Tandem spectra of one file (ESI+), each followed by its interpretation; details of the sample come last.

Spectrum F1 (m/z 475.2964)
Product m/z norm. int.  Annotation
57.0704     25          C4H9+
251.0468    100         C12H12O4P+
252.0502    6
307.1092    73          C16H20O4P+
363.1722    93          C20H28O4P+
364.1759    9
419.2336    8           C24H36O4P+ (loss of C4H8)
-> Tentatively bis(2,4-ditert-butylphenyl) hydrogen phosphate, CC(C)(C)c1ccc(OP(=O)(O)Oc2ccc(C(C)(C)C)cc2C(C)(C)C)c(C(C)(C)C)c1 (C28H43O4P, [M+H]+). Estimated probability 0.58. It comes off at 461 s.
Candidates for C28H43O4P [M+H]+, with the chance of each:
- bis(2,4-ditert-butylphenyl) hydrogen phosphate, CC(C)(C)c1ccc(OP(=O)(O)Oc2ccc(C(C)(C)C)cc2C(C)(C)C)c(C(C)(C)C)c1 (58%)
- none of these (42%)

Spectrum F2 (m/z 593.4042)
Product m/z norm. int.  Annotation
57.0702     5           C4H9+
65.9051     5
89.0599     28
133.0854    6
357.2898    7
555.0677    8
593.4036    100         C34H57O8+ (precursor)
-> Ion formula probably C34H57O8+. Estimated probability 0.52. It comes off at 462 s.
Candidates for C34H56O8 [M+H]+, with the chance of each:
- CCC1CCCCC(C)C(=O)C2=CC3C4CC(OC(OC(C)C(C)OC)C(COC)OC)CC4CCC3C2CC(=O)O1 (13%)
- none of these (87%)

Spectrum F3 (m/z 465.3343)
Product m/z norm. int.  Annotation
57.0704     15          C4H9+
71.0858     15          C5H11+
73.0287     6           C3H5O2+
85.1013     14          C6H13+
89.0598     34
99.1170     1           C7H15+
133.0861    16
177.1125    3
239.1485    2
447.3458    2
465.3352    100         C29H46NaO3+ (precursor)
-> Ion formula probably C29H46NaO3+. This scan alone may not settle the call. Estimated probability 0.77. It comes off at 464 s.
Candidates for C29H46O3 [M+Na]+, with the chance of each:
- Testosterone decanoate, CCCCCCCCCC(=O)OC1CCC2C3CCC4=CC(=O)CCC4(C)C3CCC12C (6%)
- CC(=O)Oc1cc(C)c2c(c1)C=CC(C)(CCCC(C)CCCC(C)CCCC(C)C)O2 (3%)
- Nandrolone undecanoate, CCCCCCCCCCC(=O)OC1CCC2C3CCC4=CC(=O)CCC4C3CCC12C (3%)
- none of these (88%)

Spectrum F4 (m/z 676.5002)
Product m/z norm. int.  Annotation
57.0703     31          C4H9+
71.0859     30          C5H11+
85.1013     21          C6H13+
87.0442     18          C4H7O2+
89.0598     100
121.0650    18          C8H9O+
133.0860    57
147.0801    5           C10H11O+
165.0914    4           C10H13O2+
165.8489    4
177.1124    7
209.1171    6           C12H17O3+
289.2533    16          C20H33O+
333.2789    15          C22H37O2+
-> Tentatively CCCCCCCCCCCCc1ccc(OCCOCCOCCOCCOCCOCCOCCOCCOCCO)cc1 or a related isomer (C36H66O10, [M+NH4]+). Estimated probability 0.52. It comes off at 465 s.
Candidates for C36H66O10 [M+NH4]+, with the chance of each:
- CCCCCCCCCCCCc1ccc(OCCOCCOCCOCCOCCOCCOCCOCCOCCO)cc1 (31%)
- none of these (69%)

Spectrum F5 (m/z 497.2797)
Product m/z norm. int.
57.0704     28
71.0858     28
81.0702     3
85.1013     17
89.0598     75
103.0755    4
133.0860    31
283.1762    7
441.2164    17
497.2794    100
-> Ion formula probably C28H43NaO4P+. This ion alone may not settle the call. It comes off at 465 s.

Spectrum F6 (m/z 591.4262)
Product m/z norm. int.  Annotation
81.0701     17          C6H9+
411.3625    100         C29H47O+
412.3658    16
429.3733    4           C29H49O2+
-> Tentatively CCC(CCC(C)C1CCC2C3C(=O)C=C4CC(OC5OC(CO)C(O)C(O)C5O)CCC4(C)C3CCC12C)C(C)C or a related isomer (C35H58O7, [M+H]+). Estimated probability 0.67. It comes off at 466 s.
Candidates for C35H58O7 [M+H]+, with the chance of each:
- CCC(CCC(C)C1CCC2C3C(=O)C=C4CC(OC5OC(CO)C(O)C(O)C5O)CCC4(C)C3CCC12C)C(C)C (67%)
- none of these (33%)

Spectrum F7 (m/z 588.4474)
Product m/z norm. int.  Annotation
57.0704     33          C4H9+
59.0496     19          C3H7O+
71.0859     36          C5H11+
85.1014     27          C6H13+
87.0442     14          C4H7O2+
89.0598     100
121.0648    37          C8H9O+
133.0861    52
165.0908    21          C10H13O2+
177.1125    16
209.1177    12          C12H17O3+
289.2528    17          C20H33O+
333.2784    23
403.2336    14          C20H35O8+
-> Tentatively CCCCCCCCCCCCc1ccc(OCCOCCOCCOCCOCCOCCOCCO)cc1 or a related isomer (C32H58O8, [M+NH4]+). Estimated probability 0.52. It comes off at 467 s.
Candidates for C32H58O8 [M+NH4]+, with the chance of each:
- CCCCCCCCCCCCc1ccc(OCCOCCOCCOCCOCCOCCOCCO)cc1 (9%)
- CCCCCCCCCCC(C)c1ccc(OCCOCCOCCOCCOCCOCCOCCO)cc1 (in silico) (3%)
- none of these (88%)

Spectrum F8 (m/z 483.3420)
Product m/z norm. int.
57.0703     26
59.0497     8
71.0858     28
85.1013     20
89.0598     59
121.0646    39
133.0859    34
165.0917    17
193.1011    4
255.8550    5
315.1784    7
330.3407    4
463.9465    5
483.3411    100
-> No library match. Ranked ion formulas (unconfirmed): C24H52O7P+ 0.11. Fragments with one fitting formula: 165.0917 C10H13O2+, 133.0859 C6H13O3+, 89.0598 C4H9O2+, 85.1013 C6H13+, 71.0858 C5H11+, 59.0497 C3H7O+, 57.0703 C4H9+. Often a marker: 133.0859 (polyethylene glycol unit), 89.0598 (polyethylene glycol unit); isomers are possible. It comes off at 470 s.

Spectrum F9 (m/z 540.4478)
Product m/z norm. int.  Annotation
57.0704     51          C4H9+
59.0496     60          C3H7O+
71.0860     51          C5H11+
85.1013     30          C6H13+
89.0597     100
103.0753    68          C5H11O2+
133.0860    53
147.1019    21          C7H15O3+
177.1120    11
350.0040    6
441.8139    6
463.2472    6
496.1337    6
517.7715    5
-> Tentatively CCCCCCCCCCCCCCOCCOCCOCCOCCOCCOCCOCCO or a related isomer (C28H58O8, [M+NH4]+). Class: Organooxygen compounds. Estimated probability 0.52. It comes off at 470 s.
Candidates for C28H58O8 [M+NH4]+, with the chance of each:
- CCCCCCCCCCCCCCOCCOCCOCCOCCOCCOCCOCCO (29%)
- CCCCCCCCCCCCOCC(C)OCC(C)OCCOCCOCCOCCOCCO (17%)
- CCCCCCCCCCCCCOCC(C)OCCOCCOCCOCCOCCOCCO (10%)
- none of these (44%)

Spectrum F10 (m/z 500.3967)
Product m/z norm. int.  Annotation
57.0704     51          C4H9+
71.0858     47          C5H11+
81.0703     6           C6H9+
85.1013     28          C6H13+
87.0444     5           C4H7O2+
89.0597     100
121.0648    67          C8H9O+
133.0861    61
165.0908    50          C10H13O2+
177.1122    8
209.1174    21          C12H17O3+
289.2525    8
315.1805    67          C16H27O6+
333.2798    7
-> Tentatively CCCCCCCCCCCCc1ccc(OCCOCCOCCOCCOCCO)cc1 or a related isomer (C28H50O6, [M+NH4]+). Estimated probability 0.51. It comes off at 471 s.
Candidates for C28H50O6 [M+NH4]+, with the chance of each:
- CCCCCCCCCCCCc1ccc(OCCOCCOCCOCCOCCO)cc1 (17%)
- CCCCCCCCCC(C)(C)c1ccc(OCCOCCOCCOCCOCCO)cc1 (in silico) (5%)
- none of these (78%)

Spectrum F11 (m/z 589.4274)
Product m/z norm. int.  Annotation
57.0704     19          C4H9+
59.0496     5           C3H7O+
71.0858     14          C5H11+
85.1012     9           C6H13+
87.0441     3           C4H7O2+
89.0597     35          C4H9O2+
121.0646    9           C8H9O+
133.0858    21          C6H13O3+
163.1122    3           C11H15O+
165.0910    8           C10H13O2+
289.2538    4           C20H33O+
333.2781    5
424.4514    3
589.4301    100         C30H62NaO9+ (precursor)
-> Likely formula C30H62O9 ([M+Na]+, ion C30H62NaO9+). Class: Organooxygen compounds. This ion alone may not settle the call. Estimated probability 0.85. It comes off at 472 s.

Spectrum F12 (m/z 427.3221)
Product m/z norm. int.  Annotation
57.0700     53          C4H9+
69.0699     59          C5H9+
71.0858     31          C5H11+
81.0698     68          C6H9+
85.1010     42          C6H13+
95.0854     84          C7H11+
97.1007     23          C7H13+
105.0696    24          C8H9+
109.1008    46          C8H13+
175.1107    44
185.1317    23          C14H17+
340.2729    61
381.3137    96          C27H41O+ (loss of CH2O2)
409.3505    100
-> Ion formula probably C28H43O3+. Estimated probability 0.83. It comes off at 472 s.

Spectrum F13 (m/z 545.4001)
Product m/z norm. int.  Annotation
57.0703     10          C4H9+
71.0858     9           C5H11+
85.1013     7           C6H13+
87.0442     3           C4H7O2+
89.0597     23
121.0648    10          C8H9O+
122.0674    2
133.0860    12
148.8831    2
165.0911    10          C10H13O2+
177.1128    2
333.2779    3
359.2090    3
545.4030    100         C28H58NaO8+ (precursor)
-> Likely formula C28H58O8 ([M+Na]+, ion C28H58NaO8+). This ion alone may not settle the call. Estimated probability 0.81. It comes off at 473 s.

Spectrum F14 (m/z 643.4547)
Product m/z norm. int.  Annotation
57.0704     60          C4H9+
71.0858     74          C5H11+
73.0287     36          C3H5O2+
73.0651     15          C4H9O+
85.1013     58          C6H13+
89.0598     100         C4H9O2+
124.9999    71          C2H6O4P+
133.0862    53          C6H13O3+
169.0259    32          C4H10O5P+
177.1126    12          C8H17O4+
187.9303    8
380.7727    9
503.2936    8
578.9644    8
-> Ion formula probably C32H68O10P+. Estimated probability 0.61. It comes off at 473 s.
Candidates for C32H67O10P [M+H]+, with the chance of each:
- bis[2-[2-(2-decoxyethoxy)ethoxy]ethyl] hydrogen phosphate, CCCCCCCCCCOCCOCCOCCOP(=O)(O)OCCOCCOCCOCCCCCCCCCC (44%)
- none of these (56%)

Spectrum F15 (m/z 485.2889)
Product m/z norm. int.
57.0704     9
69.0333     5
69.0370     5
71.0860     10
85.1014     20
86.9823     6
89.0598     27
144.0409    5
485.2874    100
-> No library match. Ranked ion formulas (unconfirmed): C29H41O6+ 0.86. If right, neutral C29H40O6, [M+H]+. Under C29H41O6+: fragment formulas: 85.1014 C6H13+, 71.0860 C5H11+, 69.0333 C4H5O+, 57.0704 C4H9+. It comes off at 474 s.

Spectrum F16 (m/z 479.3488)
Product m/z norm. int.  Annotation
57.0703     38          C4H9+
59.0497     6           C3H7O+
69.0704     5           C5H9+
71.0859     34          C5H11+
83.0857     4           C6H11+
85.1013     27          C6H13+
87.0442     23          C4H7O2+
89.0598     94
103.0754    6           C5H11O2+
133.0863    33
163.0752    7           C10H11O2+
221.1154    19          C11H18NaO3+
479.3480    100         C30H48NaO3+ (precursor)
-> Tentatively Testosterone undecanoate, CCCCCCCCCCC(=O)OC1CCC2C3CCC4=CC(=O)CCC4(C)C3CCC12C or a related isomer (C30H48O3, [M+Na]+). Estimated probability 0.59. It comes off at 474 s.
Candidates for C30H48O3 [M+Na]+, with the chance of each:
- Testosterone undecanoate, CCCCCCCCCCC(=O)OC1CCC2C3CCC4=CC(=O)CCC4(C)C3CCC12C (59%)
- none of these (41%)

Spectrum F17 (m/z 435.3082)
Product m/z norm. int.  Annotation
57.0704     28          C4H9+
71.0858     24          C5H11+
81.0701     3           C6H9+
85.1013     15          C6H13+
87.0443     11          C4H7O2+
89.0598     63
95.0857     4           C7H11+
97.1014     3           C7H13+
98.9842     43
133.0862    29
239.1505    3
310.0937    3
319.2242    38          C18H32NaO3+
435.3071    100         C24H44NaO5+ (precursor)
-> Ion formula probably C24H44NaO5+. This scan alone may not settle the call. Estimated probability 0.75. It comes off at 477 s.
Candidates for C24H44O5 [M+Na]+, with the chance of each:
- CCCCCC=CCC=CCCCCCCCC(=O)OCCOCCOCCO (16%)
- none of these (84%)

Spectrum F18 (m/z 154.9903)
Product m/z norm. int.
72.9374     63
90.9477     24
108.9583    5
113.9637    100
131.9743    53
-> Likely inorganic or metal-containing ion. Estimated probability 0.80. It comes off at 480 s.

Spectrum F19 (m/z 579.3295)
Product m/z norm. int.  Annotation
145.0051    8           C5H6O3P+
152.9948    17          C3H6O5P+
162.9791    16          C4H4O5P+
180.9897    92          C4H6O6P+
191.0105    7           C6H8O5P+
216.9897    10          C7H6O6P+
219.0055    14          C7H8O6P+
235.0003    58          C7H8O7P+
237.0522    14          C8H14O6P+
244.9844    20          C8H6O7P+
262.9951    100         C8H8O8P+
319.0578    19
375.1211    7
449.1958    6           C20H34O9P+
-> Ion formula probably C28H52O10P+. Estimated probability 0.67. It comes off at 483 s.

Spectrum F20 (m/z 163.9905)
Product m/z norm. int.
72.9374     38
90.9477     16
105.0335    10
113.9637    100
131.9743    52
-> Likely inorganic or metal-containing ion. Estimated probability 0.80. It comes off at 489 s.

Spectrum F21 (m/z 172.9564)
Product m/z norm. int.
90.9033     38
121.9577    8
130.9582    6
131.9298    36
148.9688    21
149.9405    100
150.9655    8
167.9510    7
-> Likely inorganic or metal-containing ion. Estimated probability 0.80. It comes off at 490 s.

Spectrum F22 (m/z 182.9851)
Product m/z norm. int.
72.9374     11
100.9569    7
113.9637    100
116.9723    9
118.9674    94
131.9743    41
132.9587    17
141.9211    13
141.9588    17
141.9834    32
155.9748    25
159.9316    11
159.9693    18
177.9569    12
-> Likely inorganic or metal-containing ion. Estimated probability 0.80. It comes off at 490 s.

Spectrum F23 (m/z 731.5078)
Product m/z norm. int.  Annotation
57.0704     75          C4H9+
59.0495     14          C3H7O+
71.0859     100         C5H11+
85.1013     98          C6H13+
87.0442     12          C4H7O2+
89.0598     61          C4H9O2+
99.1172     8           C7H15+
108.8692    9
117.0918    10          C6H13O2+
124.9997    35          C2H6O4P+
133.0859    17          C6H13O3+
324.8092    10
537.2261    10
606.2455    9
-> Tentatively CCCCCCCCCCOCCOCCOCCOCCOP(=O)(O)OCCOCCOCCOCCOCCCCCCCCCC or a related isomer (C36H75O12P, [M+H]+). Estimated probability 0.63. It comes off at 494 s.
Candidates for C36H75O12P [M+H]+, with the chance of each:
- CCCCCCCCCCOCCOCCOCCOCCOP(=O)(O)OCCOCCOCCOCCOCCCCCCCCCC (63%)
- none of these (37%)

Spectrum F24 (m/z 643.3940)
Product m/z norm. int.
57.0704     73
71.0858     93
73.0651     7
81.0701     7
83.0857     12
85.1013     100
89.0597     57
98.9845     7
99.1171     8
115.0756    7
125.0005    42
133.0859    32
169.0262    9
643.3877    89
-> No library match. Ranked ion formulas (unconfirmed): C34H60O9P+ 0.10. Fragments with one fitting formula: 133.0859 C6H13O3+, 115.0756 C6H11O2+, 99.1171 C7H15+, 89.0597 C4H9O2+, 85.1013 C6H13+, 83.0857 C6H11+, 81.0701 C6H9+, 73.0651 C4H9O+, 71.0858 C5H11+, 57.0704 C4H9+. Often a marker: 133.0859 (polyethylene glycol unit), 89.0597 (polyethylene glycol unit); isomers are possible. It comes off at 497 s.

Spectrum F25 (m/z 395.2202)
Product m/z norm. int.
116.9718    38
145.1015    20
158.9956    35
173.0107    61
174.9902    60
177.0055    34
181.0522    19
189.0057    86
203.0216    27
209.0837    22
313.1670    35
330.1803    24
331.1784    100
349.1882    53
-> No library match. Formula: undetermined. Fragments with one fitting formula: 145.1015 C11H13+. It comes off at 497 s.

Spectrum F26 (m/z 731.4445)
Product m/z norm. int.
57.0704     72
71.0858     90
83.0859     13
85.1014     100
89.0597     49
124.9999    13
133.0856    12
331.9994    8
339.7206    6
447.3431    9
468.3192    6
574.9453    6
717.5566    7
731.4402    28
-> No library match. Formula: undetermined. Fragments with one fitting formula: 89.0597 C4H9O2+, 85.1014 C6H13+, 83.0859 C6H11+, 71.0858 C5H11+, 57.0704 C4H9+. Often a marker: 89.0597 (polyethylene glycol unit); isomers are possible. It comes off at 499 s.

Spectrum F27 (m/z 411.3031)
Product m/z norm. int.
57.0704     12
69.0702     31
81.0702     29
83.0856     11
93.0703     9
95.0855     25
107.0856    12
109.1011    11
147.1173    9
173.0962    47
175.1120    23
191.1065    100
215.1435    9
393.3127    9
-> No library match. Ranked ion formulas (unconfirmed): C23H43N2O2S+ 0.09. Fragments with one fitting formula: 147.1173 C11H15+, 109.1011 C8H13+, 107.0856 C8H11+, 95.0855 C7H11+, 93.0703 C7H9+, 83.0856 C6H11+, 81.0702 C6H9+, 69.0702 C5H9+, 57.0704 C4H9+. It comes off at 500 s.

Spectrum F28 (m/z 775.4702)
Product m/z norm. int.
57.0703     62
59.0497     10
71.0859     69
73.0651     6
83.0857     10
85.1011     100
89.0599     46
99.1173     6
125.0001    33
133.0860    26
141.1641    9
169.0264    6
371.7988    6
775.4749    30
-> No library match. Formula: undetermined. Fragments with one fitting formula: 141.1641 C10H21+, 133.0860 C6H13O3+, 99.1173 C7H15+, 89.0599 C4H9O2+, 85.1011 C6H13+, 83.0857 C6H11+, 73.0651 C4H9O+, 71.0859 C5H11+, 59.0497 C3H7O+, 57.0703 C4H9+. Often a marker: 133.0860 (polyethylene glycol unit), 89.0599 (polyethylene glycol unit); isomers are possible. It comes off at 502 s.

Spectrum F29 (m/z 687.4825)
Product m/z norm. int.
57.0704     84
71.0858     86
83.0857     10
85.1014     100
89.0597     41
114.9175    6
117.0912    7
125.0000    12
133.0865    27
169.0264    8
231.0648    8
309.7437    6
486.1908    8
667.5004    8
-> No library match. Formula: undetermined. Fragments with one fitting formula: 133.0865 C6H13O3+, 117.0912 C6H13O2+, 89.0597 C4H9O2+, 85.1014 C6H13+, 83.0857 C6H11+, 71.0858 C5H11+, 57.0704 C4H9+. Often a marker: 133.0865 (polyethylene glycol unit), 89.0597 (polyethylene glycol unit); isomers are possible. It comes off at 502 s.

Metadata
Acquired on: Q Exactive
Study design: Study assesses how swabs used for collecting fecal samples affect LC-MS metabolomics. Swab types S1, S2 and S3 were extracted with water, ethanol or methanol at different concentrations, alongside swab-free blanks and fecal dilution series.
Method: C18 RP-UHPLC Q Exactive positive
Run type: blank
Study: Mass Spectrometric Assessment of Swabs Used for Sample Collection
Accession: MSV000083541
